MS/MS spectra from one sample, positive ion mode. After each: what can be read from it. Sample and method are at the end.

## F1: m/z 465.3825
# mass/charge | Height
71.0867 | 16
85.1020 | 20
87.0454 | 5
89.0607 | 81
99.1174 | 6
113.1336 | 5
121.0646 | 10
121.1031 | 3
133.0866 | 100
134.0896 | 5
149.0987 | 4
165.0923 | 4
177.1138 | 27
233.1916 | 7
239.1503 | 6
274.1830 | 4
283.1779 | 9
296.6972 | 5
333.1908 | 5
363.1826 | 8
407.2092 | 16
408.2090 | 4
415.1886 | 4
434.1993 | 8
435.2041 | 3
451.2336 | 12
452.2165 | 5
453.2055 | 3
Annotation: By mass alone: 133.0866 C6H13O3+, 99.1174 C7H15+, 89.0607 C4H9O2+, 85.1020 C6H13+. Commonly read as 133.0866 (polyethylene glycol unit), 89.0607 (polyethylene glycol unit), though other structures fit. RT = 7.3 min

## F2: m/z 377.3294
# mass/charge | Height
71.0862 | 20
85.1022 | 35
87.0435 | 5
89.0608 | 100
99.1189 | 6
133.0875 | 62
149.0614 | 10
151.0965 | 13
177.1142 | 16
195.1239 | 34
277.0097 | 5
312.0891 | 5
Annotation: By mass alone: 85.1022 C6H13+, 71.0862 C5H11+. RT = 7.3 min

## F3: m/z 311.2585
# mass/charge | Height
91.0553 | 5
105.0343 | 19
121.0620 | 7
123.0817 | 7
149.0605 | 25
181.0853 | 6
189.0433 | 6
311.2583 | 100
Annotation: Likely formula C19H34O3 ([M+H]+, ion C19H35O3+). RT = 7.4 min

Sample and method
Source: Homo sapiens
MS platform: maXis
Study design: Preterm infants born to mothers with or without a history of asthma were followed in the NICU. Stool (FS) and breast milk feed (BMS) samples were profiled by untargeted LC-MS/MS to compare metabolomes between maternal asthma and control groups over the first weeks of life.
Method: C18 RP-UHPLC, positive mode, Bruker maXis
Clinical group: preterm infant
Material: milk feed
Project: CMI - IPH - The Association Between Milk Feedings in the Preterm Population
